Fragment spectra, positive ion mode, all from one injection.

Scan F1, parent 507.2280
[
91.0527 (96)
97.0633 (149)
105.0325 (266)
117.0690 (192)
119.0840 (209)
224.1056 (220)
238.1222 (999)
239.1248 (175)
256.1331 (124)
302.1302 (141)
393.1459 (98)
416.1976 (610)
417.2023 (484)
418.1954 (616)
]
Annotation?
[M+H]+ of C32H30N2O4; best candidate, uncertain: Asperphenamate, O=C(NC(COC(=O)C(Cc1ccccc1)NC(=O)c1ccccc1)Cc1ccccc1)c1ccccc1. tR 5.0 min.
Peak assignments: 91.0527 C7H7+; 97.0633 C6H9O+; 105.0325 C7H5O+; 117.0690 C9H9+; 119.0840 C9H11+; 224.1056 C15H14NO+; 238.1222 C16H16NO+; 393.1459 C27H21O3+ (C5H10N2O lost); 416.1976 C30H26NO+ (C2H5NO3 lost)
Possible structures for C32H30N2O4 [M+H]+ (probability): Asperphenamate, O=C(NC(COC(=O)C(Cc1ccccc1)NC(=O)c1ccccc1)Cc1ccccc1)c1ccccc1: 0.58; Aurantiamide benzoate, O=C(NC(Cc1ccccc1)C(=O)NC(COC(=O)c1ccccc1)Cc1ccccc1)c1ccccc1: 0.08; none of these: 0.34

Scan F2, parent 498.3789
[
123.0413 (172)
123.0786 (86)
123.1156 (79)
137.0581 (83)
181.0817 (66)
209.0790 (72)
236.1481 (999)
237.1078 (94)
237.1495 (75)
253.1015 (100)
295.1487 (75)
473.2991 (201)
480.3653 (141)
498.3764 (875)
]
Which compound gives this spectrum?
Ion formula probably C28H52NO6+. tR 5.1 min.
Peak assignments: 123.1156 C9H15+; 236.1481 C10H22NO5+; 480.3653 C28H50NO5+ (H2O lost); 498.3764 C28H52NO6+ precursor

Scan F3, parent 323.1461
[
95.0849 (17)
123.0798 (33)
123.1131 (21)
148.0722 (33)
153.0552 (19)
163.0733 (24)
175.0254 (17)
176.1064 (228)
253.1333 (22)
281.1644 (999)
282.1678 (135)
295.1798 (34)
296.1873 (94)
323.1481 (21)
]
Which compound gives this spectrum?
Ion formula probably C15H24NaO6+. The call may need more than this one scan. Some main peaks are unassigned, so the spectrum may be mixed. tR 5.2 min.

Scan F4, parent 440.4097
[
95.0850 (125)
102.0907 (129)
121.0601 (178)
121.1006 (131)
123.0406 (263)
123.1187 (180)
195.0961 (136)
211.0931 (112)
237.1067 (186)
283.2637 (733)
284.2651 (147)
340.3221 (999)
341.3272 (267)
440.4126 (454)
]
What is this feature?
Ion formula probably C27H54NO3+. tR 5.2 min.

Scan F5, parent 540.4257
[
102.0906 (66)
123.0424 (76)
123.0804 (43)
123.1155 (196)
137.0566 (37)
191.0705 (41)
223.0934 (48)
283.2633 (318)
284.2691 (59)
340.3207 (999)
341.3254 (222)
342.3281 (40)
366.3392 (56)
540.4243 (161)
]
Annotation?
Ion C31H58NO6+, likely [M+H]+ of C31H57NO6; structure open. tR 5.3 min.
Peak assignments: 102.0906 C5H12NO+; 123.0804 C8H11O+; 123.1155 C9H15+; 340.3207 C21H42NO2+; 540.4243 C31H58NO6+ precursor
Possible structures for C31H57NO6 [M+H]+ (probability): CCCCCCCCCCCCCCCC(=O)OCCN1C(C)(C)CC(OC(=O)CCC(=O)O)CC1(C)C (in silico): 0.23; none of these: 0.77

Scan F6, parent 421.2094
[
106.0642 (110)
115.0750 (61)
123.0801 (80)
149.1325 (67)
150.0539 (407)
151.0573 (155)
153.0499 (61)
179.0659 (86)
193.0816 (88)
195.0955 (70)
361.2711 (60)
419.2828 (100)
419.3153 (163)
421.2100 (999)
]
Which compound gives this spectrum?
Fragments with one fitting formula: 123.0801 C8H11O+, 115.0750 C6H11O2+, 106.0642 C7H8N+. Formula: undetermined. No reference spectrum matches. tR 5.4 min.

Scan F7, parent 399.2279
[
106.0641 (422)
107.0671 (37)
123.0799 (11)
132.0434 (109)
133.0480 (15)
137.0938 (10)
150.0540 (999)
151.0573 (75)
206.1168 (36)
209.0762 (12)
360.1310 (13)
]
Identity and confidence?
Tentatively CCCCOC(=O)Nc1ccc(Cc2ccc(NC(=O)OCCCC)cc2)cc1 or a related isomer (C23H30N2O4, [M+H]+). tR 5.4 min.
Peak assignments: 106.0641 C7H8N+; 132.0434 C8H6NO+; 150.0540 C8H8NO2+
Possible structures for C23H30N2O4 [M+H]+ (probability): CCCCOC(=O)Nc1ccc(Cc2ccc(NC(=O)OCCCC)cc2)cc1: 0.20; CC(C)COC(=O)Nc1ccc(Cc2ccc(NC(=O)OCC(C)C)cc2)cc1: 0.19; none of these: 0.61

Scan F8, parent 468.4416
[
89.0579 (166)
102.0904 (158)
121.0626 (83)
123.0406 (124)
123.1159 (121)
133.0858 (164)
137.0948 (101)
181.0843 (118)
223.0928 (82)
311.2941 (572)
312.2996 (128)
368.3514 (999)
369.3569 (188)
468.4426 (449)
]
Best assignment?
Ion formula probably C29H58NO3+. tR 5.5 min.
Peak assignments: 102.0904 C5H12NO+; 123.1159 C9H15+; 137.0948 C9H13O+; 311.2941 C20H39O2+ (C9H19NO lost); 368.3514 C23H46NO2+ (C6H12O lost); 468.4426 C29H58NO3+ precursor

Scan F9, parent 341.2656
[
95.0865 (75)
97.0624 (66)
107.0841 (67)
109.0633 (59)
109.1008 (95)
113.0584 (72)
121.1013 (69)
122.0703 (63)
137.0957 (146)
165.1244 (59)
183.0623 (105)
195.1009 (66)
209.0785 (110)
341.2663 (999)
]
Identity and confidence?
Fragments with one fitting formula: 137.0957 C9H13O+, 122.0703 C6H8N3+, 109.1008 C8H13+, 107.0841 C8H11+. Formula: undetermined. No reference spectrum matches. tR 5.6 min.

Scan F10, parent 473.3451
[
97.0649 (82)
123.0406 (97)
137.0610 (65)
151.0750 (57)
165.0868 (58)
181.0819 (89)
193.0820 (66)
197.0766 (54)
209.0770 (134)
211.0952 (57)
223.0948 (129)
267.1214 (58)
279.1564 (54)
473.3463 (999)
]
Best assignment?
Fragments with one fitting formula: 151.0750 C9H11O2+, 97.0649 C6H9O+. Formula: undetermined. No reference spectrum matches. tR 5.6 min.

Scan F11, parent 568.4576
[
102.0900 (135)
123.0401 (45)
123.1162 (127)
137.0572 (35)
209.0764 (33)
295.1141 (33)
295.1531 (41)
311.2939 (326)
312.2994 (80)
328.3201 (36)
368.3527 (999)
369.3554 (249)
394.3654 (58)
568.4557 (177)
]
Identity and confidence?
Ion C33H62NO6+, likely [M+H]+ of C33H61NO6; structure open. tR 5.6 min.

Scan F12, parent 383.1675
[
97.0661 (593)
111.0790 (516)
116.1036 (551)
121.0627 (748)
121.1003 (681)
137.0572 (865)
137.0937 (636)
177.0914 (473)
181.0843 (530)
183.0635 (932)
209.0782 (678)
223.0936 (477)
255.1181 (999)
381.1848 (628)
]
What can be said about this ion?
Ion formula probably C19H27O8+. A better scan would help confirm this. Some main peaks are unassigned, so the spectrum may be mixed. tR 5.6 min.

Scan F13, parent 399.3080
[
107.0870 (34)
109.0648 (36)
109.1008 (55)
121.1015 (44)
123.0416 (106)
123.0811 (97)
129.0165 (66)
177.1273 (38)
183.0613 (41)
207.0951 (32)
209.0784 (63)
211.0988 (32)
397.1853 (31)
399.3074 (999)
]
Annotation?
Ion formula probably C21H44NaO5+. Another ion of the same compound would help confirm this. tR 5.7 min.

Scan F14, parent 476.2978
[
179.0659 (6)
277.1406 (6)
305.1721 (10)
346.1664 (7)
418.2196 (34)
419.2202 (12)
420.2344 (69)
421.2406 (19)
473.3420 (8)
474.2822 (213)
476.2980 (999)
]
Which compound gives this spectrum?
Ion formula probably C25H43NNaO6+. A better scan would help confirm this. tR 5.9 min.

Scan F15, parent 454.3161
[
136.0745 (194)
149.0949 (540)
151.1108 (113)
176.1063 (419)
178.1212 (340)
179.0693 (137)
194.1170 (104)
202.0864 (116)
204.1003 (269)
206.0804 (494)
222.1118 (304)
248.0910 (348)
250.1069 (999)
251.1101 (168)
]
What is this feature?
Ion formula probably C25H44NO6+. Another ion of the same compound would help confirm this. tR 5.9 min.
Peak assignments: 136.0745 C8H10NO+; 149.0949 C10H13O+; 151.1108 C10H15O+; 176.1063 C11H14NO+; 178.1212 C11H16NO+; 179.0693 C10H11O3+; 194.1170 C11H16NO2+; 204.1003 C12H14NO2+; 206.0804 C11H12NO3+; 222.1118 C12H16NO3+; 248.0910 C13H14NO4+

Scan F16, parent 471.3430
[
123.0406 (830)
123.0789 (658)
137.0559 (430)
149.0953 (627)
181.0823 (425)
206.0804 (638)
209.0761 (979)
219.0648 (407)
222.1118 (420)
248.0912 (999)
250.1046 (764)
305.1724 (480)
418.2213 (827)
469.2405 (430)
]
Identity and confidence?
Ion formula probably C25H47N2O6+. Another ion of the same compound would help confirm this. tR 5.9 min.

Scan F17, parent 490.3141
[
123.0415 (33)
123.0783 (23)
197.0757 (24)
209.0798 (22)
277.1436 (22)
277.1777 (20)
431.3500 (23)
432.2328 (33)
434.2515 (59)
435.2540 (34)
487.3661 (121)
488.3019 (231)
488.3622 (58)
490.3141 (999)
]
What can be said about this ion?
Formula: undetermined. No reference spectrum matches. tR 6.0 min.

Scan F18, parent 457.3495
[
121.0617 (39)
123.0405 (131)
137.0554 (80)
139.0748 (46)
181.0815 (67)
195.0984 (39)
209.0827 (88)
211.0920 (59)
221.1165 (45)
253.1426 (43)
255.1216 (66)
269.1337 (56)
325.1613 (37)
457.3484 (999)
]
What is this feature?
Formula: undetermined. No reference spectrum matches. tR 6.1 min.

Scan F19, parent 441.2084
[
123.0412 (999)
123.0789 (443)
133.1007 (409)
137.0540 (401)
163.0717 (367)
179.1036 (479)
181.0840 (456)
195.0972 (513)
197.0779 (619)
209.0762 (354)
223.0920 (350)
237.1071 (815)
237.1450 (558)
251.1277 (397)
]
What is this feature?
Ion C20H34NaO9+, likely [M+Na]+ of C20H34O9; structure open. A better scan would help confirm this. tR 6.1 min.
Peak assignments: 123.0789 C8H11O+; 133.1007 C10H13+; 163.0717 C8H12NaO2+; 179.1036 C9H16NaO2+; 195.0972 C9H16NaO3+; 197.0779 C8H14NaO4+; 223.0920 C10H16NaO4+; 237.1450 C12H22NaO3+

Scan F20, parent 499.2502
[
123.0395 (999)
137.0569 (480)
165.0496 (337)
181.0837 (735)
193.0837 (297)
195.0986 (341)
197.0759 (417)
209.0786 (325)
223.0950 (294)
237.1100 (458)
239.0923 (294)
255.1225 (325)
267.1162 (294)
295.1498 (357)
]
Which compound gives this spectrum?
Formula: undetermined. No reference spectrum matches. tR 6.2 min.

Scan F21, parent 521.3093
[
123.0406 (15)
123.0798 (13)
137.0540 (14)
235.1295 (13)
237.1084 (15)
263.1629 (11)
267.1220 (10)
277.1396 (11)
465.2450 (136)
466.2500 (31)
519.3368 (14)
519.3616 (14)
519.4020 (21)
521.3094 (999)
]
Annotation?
Mass differences fit C4H8 to 465.2450. Fragments with one fitting formula: 123.0798 C8H11O+. Formula: undetermined. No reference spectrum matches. tR 6.3 min.

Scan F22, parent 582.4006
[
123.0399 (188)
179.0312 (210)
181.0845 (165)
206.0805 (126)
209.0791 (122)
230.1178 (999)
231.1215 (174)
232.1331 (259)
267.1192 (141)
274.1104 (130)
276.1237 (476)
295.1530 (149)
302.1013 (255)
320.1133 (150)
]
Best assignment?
Formula: undetermined. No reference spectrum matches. tR 6.3 min.

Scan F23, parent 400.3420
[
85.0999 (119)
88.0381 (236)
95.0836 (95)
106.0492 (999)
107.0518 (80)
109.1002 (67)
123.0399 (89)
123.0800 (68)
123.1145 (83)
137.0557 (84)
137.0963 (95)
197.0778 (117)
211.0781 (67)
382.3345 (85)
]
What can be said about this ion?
Ion formula C23H46NO4+; adduct and structure open. A better scan would help confirm this. tR 6.4 min.
Peak assignments: 85.0999 C6H13+; 88.0381 C3H6NO2+; 106.0492 C3H8NO3+; 109.1002 C8H13+; 123.0800 C8H11O+; 137.0963 C9H13O+

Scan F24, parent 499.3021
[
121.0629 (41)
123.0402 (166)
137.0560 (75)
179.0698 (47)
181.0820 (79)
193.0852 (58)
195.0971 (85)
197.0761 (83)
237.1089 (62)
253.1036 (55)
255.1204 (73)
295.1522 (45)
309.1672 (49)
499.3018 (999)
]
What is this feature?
Ion C28H44NaO6+, likely [M+Na]+ of C28H44O6; structure open. Another ion of the same compound would help confirm this. tR 6.4 min.
Peak assignments: 179.0698 C10H11O3+; 193.0852 C11H13O3+; 195.0971 C9H16NaO3+; 253.1036 C11H18NaO5+; 255.1204 C13H19O5+; 295.1522 C16H23O5+; 309.1672 C17H25O5+ (C11H19NaO lost); 499.3018 C28H44NaO6+ precursor

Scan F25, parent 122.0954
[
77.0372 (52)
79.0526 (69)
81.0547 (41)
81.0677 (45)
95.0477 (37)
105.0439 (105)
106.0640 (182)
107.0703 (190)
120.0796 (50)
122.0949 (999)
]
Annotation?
Mass differences fit C2H7N to 77.0372. Fragments with one fitting formula: 120.0796 C8H10N+, 107.0703 C4H11O3+, 106.0640 C7H8N+. Commonly read as 120.0796 (phenylalanine immonium), though other structures fit. Formula: undetermined. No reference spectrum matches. tR 6.6 min.

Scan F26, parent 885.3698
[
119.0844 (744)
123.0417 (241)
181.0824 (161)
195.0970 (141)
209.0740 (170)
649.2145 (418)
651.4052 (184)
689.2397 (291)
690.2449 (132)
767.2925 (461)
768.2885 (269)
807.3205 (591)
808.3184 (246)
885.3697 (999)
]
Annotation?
Mass differences fit C6H6 to 807.3205. Fragments with one fitting formula: 119.0844 C9H11+. Formula: undetermined. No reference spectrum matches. tR 6.7 min.

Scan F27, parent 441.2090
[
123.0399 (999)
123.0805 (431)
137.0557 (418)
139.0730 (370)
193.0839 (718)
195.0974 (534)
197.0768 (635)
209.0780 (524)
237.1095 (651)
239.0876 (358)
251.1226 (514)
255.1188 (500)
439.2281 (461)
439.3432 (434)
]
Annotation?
Ion C20H34NaO9+, likely [M+Na]+ of C20H34O9; structure open. A better scan would help confirm this. tR 6.7 min.
Peak assignments: 123.0805 C8H11O+; 139.0730 C6H12NaO2+; 193.0839 C11H13O3+; 195.0974 C9H16NaO3+; 197.0768 C8H14NaO4+; 239.0876 C10H16NaO5+; 255.1188 C11H20NaO5+ (C9H14O4 lost)

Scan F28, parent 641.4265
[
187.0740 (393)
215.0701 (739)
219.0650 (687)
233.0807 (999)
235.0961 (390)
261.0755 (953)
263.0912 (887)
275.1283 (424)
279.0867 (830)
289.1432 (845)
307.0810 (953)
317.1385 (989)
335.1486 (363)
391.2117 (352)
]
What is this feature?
Ion formula probably C35H61O10+. Another ion of the same compound would help confirm this. tR 6.8 min.
Peak assignments: 187.0740 C12H11O2+; 215.0701 C13H11O3+; 219.0650 C12H11O4+; 235.0961 C13H15O4+; 261.0755 C14H13O5+; 263.0912 C14H15O5+; 289.1432 C17H21O4+; 307.0810 C15H15O7+; 335.1486 C18H23O6+

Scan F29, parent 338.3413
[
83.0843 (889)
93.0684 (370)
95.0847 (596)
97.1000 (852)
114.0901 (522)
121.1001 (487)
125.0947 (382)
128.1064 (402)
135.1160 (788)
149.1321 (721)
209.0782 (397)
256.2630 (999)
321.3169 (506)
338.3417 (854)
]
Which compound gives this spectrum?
Ion C22H44NO+, likely [M+H]+ of C22H43NO; structure open. Class: Fatty Acyls. tR 6.8 min.
Peak assignments: 83.0843 C6H11+; 93.0684 C7H9+; 95.0847 C7H11+; 97.1000 C7H13+; 114.0901 C6H12NO+; 121.1001 C9H13+; 125.0947 C8H13O+; 128.1064 C7H14NO+; 135.1160 C10H15+; 149.1321 C11H17+ (C11H27NO lost); 256.2630 C16H34NO+ (C6H10 lost); 338.3417 C22H44NO+ precursor

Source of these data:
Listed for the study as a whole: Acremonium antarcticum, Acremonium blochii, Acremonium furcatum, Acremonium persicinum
MS platform: impact HD
Preparation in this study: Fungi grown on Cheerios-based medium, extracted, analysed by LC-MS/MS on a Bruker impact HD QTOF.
Medium: Cheerios-based medium
Method: LC-MS/MS, Bruker impact HD
Data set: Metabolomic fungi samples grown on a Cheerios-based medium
